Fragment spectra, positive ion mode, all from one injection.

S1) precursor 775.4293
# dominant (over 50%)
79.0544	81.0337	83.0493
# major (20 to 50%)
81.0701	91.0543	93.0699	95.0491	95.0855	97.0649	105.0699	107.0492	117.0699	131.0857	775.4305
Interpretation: Small ions: 83.0493 C5H7O+, 81.0337 C5H5O+, 79.0544 C6H7+. No confident formula. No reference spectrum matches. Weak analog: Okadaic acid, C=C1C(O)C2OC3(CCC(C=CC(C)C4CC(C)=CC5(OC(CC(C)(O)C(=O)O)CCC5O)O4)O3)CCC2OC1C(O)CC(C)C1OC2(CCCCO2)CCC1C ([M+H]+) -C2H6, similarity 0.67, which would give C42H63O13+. RT = 3.3 min

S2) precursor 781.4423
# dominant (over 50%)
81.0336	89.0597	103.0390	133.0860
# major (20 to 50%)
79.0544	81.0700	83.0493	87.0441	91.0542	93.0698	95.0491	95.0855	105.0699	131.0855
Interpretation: Small ions: 103.0390 C4H7O3+, 89.0597 C4H9O2+, 81.0336 C5H5O+. Often a marker: 89.0597 (polyethylene glycol unit); isomers are possible. No confident formula. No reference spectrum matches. RT = 3.3 min

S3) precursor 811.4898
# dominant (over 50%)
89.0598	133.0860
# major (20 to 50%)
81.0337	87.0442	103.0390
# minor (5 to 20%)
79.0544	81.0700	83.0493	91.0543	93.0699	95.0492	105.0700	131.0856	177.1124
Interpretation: Best ion formula, uncertain: C36H75O19+. Another ion of the same compound would help confirm this. Estimated probability 0.79. RT = 3.3 min

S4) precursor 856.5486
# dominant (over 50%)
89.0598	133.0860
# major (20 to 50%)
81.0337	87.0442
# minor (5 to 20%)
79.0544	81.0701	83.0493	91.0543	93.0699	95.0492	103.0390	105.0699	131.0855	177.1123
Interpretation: Small ions: 89.0598 C4H9O2+, 87.0442 C4H7O2+, 81.0337 C5H5O+. Often a marker: 89.0598 (polyethylene glycol unit); isomers are possible. No confident formula. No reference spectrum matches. RT = 3.4 min

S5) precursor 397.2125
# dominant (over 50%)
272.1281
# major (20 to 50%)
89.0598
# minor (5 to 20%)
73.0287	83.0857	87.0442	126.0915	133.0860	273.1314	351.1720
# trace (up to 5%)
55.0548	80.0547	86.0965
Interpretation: Assigned ions: 272.1281 C16H18NO3+, 126.0915 C7H12NO+, 87.0442 C4H7O2+, 83.0857 C6H11+. Best ion formula, uncertain: C23H29N2O4+. Estimated probability 0.67. RT = 3.4 min

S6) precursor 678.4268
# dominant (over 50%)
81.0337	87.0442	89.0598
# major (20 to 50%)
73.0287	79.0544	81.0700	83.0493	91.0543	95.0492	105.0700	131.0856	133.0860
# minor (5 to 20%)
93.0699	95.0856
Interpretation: Best ion formula, uncertain: C30H64NO15+. Another ion of the same compound would help confirm this. Estimated probability 0.54. RT = 3.4 min

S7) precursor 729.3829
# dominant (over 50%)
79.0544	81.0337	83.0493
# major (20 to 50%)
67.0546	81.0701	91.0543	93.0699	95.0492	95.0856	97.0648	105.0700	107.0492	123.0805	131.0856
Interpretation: Small ions: 83.0493 C5H7O+, 81.0337 C5H5O+, 79.0544 C6H7+. Tentative formulas, best first: C40H57O12+ (score 0.66, explains 100%); C33H62O15P+ (score 0.14, explains 100%). If right, neutral C40H56O12, [M+H]+. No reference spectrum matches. RT = 3.4 min

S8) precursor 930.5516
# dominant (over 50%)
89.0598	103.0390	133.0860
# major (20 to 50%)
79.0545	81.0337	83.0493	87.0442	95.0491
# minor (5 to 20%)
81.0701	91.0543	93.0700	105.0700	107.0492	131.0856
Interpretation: Small ions: 103.0390 C4H7O3+, 89.0598 C4H9O2+, 81.0337 C5H5O+. Often a marker: 89.0598 (polyethylene glycol unit); isomers are possible. No confident formula. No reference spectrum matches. RT = 3.5 min

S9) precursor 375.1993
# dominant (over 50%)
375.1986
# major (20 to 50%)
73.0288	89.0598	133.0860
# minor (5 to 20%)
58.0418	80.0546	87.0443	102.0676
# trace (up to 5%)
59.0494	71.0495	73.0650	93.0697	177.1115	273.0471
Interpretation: Small ions: 89.0598 C4H9O2+, 87.0443 C4H7O2+, 73.0288 C3H5O2+. Often a marker: 89.0598 (polyethylene glycol unit); isomers are possible. No confident formula. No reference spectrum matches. RT = 3.5 min

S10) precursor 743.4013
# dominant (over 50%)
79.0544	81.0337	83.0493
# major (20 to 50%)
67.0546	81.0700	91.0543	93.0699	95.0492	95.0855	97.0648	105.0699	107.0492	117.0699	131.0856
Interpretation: Small ions: 83.0493 C5H7O+, 81.0337 C5H5O+, 79.0544 C6H7+. Tentative formulas, best first: C41H59O12+ (score 0.22, explains 100%). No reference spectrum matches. RT = 3.5 min

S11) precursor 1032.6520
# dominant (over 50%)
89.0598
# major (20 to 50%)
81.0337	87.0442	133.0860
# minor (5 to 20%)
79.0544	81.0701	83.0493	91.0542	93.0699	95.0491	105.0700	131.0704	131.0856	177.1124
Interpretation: Small ions: 89.0598 C4H9O2+, 87.0442 C4H7O2+, 81.0337 C5H5O+. Often a marker: 89.0598 (polyethylene glycol unit); isomers are possible. No confident formula. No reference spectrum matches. RT = 3.5 min

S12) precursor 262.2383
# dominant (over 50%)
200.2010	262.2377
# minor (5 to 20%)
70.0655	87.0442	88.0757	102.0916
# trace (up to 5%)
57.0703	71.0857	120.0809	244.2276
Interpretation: Fragments: 244.2276 C14H30NO2+, 200.2010 C12H26NO+, 102.0916 C5H12NO+, 88.0757 C4H10NO+, 87.0442 C4H7O2+, 70.0655 C4H8N+. Tentatively 2-[2-(2-hydroxyethoxy)ethyl-octylamino]ethanol, CCCCCCCCN(CCO)CCOCCO (C14H31NO3, [M+H]+). Estimated probability 0.70. RT = 3.6 min.
Structure candidates for C14H31NO3 [M+H]+, most likely first: 70% 2-[2-(2-hydroxyethoxy)ethyl-octylamino]ethanol, CCCCCCCCN(CCO)CCOCCO | 30% not listed

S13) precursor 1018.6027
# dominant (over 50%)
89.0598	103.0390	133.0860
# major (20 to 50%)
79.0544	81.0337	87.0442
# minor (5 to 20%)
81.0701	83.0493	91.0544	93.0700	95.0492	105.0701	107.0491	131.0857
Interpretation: Small ions: 103.0390 C4H7O3+, 89.0598 C4H9O2+, 87.0442 C4H7O2+. Often a marker: 89.0598 (polyethylene glycol unit); isomers are possible. No confident formula. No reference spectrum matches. RT = 3.6 min

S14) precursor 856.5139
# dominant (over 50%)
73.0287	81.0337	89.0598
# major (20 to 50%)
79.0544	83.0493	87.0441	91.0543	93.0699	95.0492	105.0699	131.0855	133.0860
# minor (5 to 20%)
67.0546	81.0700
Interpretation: Small ions: 89.0598 C4H9O2+, 81.0337 C5H5O+, 73.0287 C3H5O2+. Often a marker: 89.0598 (polyethylene glycol unit); isomers are possible. No confident formula. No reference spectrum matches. RT = 3.6 min

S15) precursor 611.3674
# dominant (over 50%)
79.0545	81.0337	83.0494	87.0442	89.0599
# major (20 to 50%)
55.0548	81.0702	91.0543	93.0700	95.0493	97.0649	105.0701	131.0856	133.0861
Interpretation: Small ions: 83.0494 C5H7O+, 81.0337 C5H5O+, 79.0545 C6H7+. Tentative formulas, best first: C35H51N2O7+ (score 0.10, explains 100%). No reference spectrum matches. RT = 3.6 min

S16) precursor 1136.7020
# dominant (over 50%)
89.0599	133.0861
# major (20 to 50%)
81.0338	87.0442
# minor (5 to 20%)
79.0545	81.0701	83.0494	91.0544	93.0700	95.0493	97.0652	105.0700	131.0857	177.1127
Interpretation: Fragments: 89.0599 C4H9O2+, 87.0442 C4H7O2+, 81.0338 C5H5O+, 79.0545 C6H7+. Best ion formula, uncertain: C50H106NO26+. Estimated probability 0.56. RT = 3.7 min.
Structure candidates for C50H102O26 [M+NH4]+, most likely first: 24% OCCOCCOCCOCCOCCOCCOCCOCCOCCOCCOCCOCCOCCOCCOCCOCCOCCOCCOCCOCCOCCOCCOCCOCCOCCO | 76% not listed

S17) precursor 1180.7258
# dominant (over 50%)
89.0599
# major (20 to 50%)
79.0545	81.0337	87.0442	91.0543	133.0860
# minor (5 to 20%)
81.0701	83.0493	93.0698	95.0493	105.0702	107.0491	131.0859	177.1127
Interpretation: Tentatively OCCOCCOCCOCCOCCOCCOCCOCCOCCOCCOCCOCCOCCOCCOCCOCCOCCOCCOCCOCCOCCOCCOCCOCCOCCOCCO (C52H106O27, [M+NH4]+). A better scan would help confirm this. Estimated probability 0.51. RT = 3.7 min.
Structure candidates for C52H106O27 [M+NH4]+, most likely first: 51% OCCOCCOCCOCCOCCOCCOCCOCCOCCOCCOCCOCCOCCOCCOCCOCCOCCOCCOCCOCCOCCOCCOCCOCCOCCOCCO | 49% not listed

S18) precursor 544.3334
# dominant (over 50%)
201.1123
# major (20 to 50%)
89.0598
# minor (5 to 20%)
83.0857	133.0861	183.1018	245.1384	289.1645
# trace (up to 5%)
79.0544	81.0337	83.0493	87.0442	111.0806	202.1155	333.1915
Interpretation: Assigned ions: 201.1123 C10H17O4+, 89.0598 C4H9O2+. Tentatively O=C(CCCCCCC(=O)OCCOCCOCCOCCO)OCCOCCOCCOCCO (C24H46O12, [M+NH4]+). Estimated probability 0.61. RT = 3.7 min.
Structure candidates for C24H46O12 [M+NH4]+, most likely first: 61% O=C(CCCCCCC(=O)OCCOCCOCCOCCO)OCCOCCOCCOCCO | 39% not listed

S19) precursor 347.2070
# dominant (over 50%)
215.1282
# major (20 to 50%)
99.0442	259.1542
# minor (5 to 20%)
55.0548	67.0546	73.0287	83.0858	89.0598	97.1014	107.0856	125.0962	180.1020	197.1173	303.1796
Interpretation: Peaks explained: 259.1542 C13H23O5+, 215.1282 C11H19O4+, 125.0962 C8H13O+, 99.0442 C5H7O2+, 97.1014 C7H13+, 89.0598 C4H9O2+. Likely formula C17H30O7 ([M+H]+, ion C17H31O7+). Estimated probability 0.84. RT = 3.8 min.
Structure candidates, most likely first: 48% 1,4,7,10,13-pentaoxacyclodocosane-14,22-dione, O=C1CCCCCCCC(=O)OCCOCCOCCOCCO1 as [M+H]+ | 10% bis[2-(2-hydroxyethoxy)ethyl] nonanedioate, O=C(CCCCCCCC(=O)OCCOCCO)OCCOCCO as [M+H-H2O]+ | 42% not listed

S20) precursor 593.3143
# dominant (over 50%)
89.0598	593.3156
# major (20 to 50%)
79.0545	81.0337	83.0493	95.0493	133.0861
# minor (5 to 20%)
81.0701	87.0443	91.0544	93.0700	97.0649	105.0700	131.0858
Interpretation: Likely formula C26H50O13 ([M+Na]+, ion C26H50NaO13+). Another ion of the same compound would help confirm this. Estimated probability 0.86. RT = 3.8 min

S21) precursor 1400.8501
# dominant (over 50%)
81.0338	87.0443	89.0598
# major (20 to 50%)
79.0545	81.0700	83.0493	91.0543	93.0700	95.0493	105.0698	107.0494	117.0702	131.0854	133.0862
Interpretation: Small ions: 89.0598 C4H9O2+, 87.0443 C4H7O2+, 81.0338 C5H5O+. Often a marker: 89.0598 (polyethylene glycol unit); isomers are possible. No confident formula. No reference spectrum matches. RT = 3.9 min

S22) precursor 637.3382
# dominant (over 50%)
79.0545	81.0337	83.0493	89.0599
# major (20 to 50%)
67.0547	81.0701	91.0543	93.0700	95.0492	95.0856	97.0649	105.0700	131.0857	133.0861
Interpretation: Likely formula C28H54O14 ([M+Na]+, ion C28H54NaO14+). Another ion of the same compound would help confirm this. Estimated probability 0.76. RT = 3.9 min

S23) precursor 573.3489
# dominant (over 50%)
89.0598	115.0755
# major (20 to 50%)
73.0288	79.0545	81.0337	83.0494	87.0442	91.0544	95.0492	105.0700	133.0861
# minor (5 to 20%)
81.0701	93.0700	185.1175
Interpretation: Best ion formula, uncertain: C26H53O13+. A better scan would help confirm this. Estimated probability 0.77. RT = 3.9 min.
Structure candidates for C26H54O14 [M+H-H2O]+, most likely first: 27% HO-PEG13-OH, OCCOCCOCCOCCOCCOCCOCCOCCOCCOCCOCCOCCOCCO | 73% not listed

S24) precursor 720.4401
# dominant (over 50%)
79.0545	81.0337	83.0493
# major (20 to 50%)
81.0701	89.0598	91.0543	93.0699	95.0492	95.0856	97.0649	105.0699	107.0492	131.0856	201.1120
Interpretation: Small ions: 83.0493 C5H7O+, 81.0337 C5H5O+, 79.0545 C6H7+. Tentative formulas, best first: C36H63N3NaO10+ (score 0.25, explains 100%). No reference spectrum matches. RT = 3.9 min

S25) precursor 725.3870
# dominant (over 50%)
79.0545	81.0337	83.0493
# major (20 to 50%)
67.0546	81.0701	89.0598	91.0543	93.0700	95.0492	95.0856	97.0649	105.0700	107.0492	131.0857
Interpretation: Small ions: 83.0493 C5H7O+, 81.0337 C5H5O+, 79.0545 C6H7+. Tentative formulas, best first: C34H62O14P+ (score 0.25, explains 100%); C41H57O11+ (score 0.21, explains 100%); C39H58NaO11+ (score 0.12, explains 100%). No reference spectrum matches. RT = 3.9 min

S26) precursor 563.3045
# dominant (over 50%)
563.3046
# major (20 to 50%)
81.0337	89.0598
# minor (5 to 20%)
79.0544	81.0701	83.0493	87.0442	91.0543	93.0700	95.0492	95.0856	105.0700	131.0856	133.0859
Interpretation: Likely formula C25H48O12 ([M+Na]+, ion C25H48NaO12+). Another ion of the same compound would help confirm this. Estimated probability 0.88. RT = 4.0 min

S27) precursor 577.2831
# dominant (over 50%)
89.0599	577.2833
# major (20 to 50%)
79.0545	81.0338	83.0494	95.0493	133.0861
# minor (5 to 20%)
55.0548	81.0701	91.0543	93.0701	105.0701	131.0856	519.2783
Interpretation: Likely formula C25H46O13 ([M+Na]+, ion C25H46NaO13+). Another ion of the same compound would help confirm this. Estimated probability 0.83. RT = 4.1 min

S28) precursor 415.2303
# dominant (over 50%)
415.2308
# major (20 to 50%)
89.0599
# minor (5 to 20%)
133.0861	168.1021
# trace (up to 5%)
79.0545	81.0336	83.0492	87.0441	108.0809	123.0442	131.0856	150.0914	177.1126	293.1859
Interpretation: Best ion formula, uncertain: C21H35O8+. A better scan would help confirm this. Estimated probability 0.67. RT = 4.1 min

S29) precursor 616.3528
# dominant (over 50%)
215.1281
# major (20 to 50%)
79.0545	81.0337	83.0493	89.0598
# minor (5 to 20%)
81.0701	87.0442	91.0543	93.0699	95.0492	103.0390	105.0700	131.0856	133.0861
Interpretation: Tentative formulas, best first: C27H54NO14+ (score 0.60, explains 100%). If right, neutral C27H50O14, [M+NH4]+. Under C27H54NO14+: peaks explained: 215.1281 C11H19O4+, 89.0598 C4H9O2+, 81.0337 C5H5O+. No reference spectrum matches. RT = 4.1 min

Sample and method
Organism or sample type: Homo sapiens
Acquired on: Q Exactive
Material: feces
Swab type: S1
Method: C18 RP-UHPLC Q Exactive positive
Extract: 50% methanol
Study: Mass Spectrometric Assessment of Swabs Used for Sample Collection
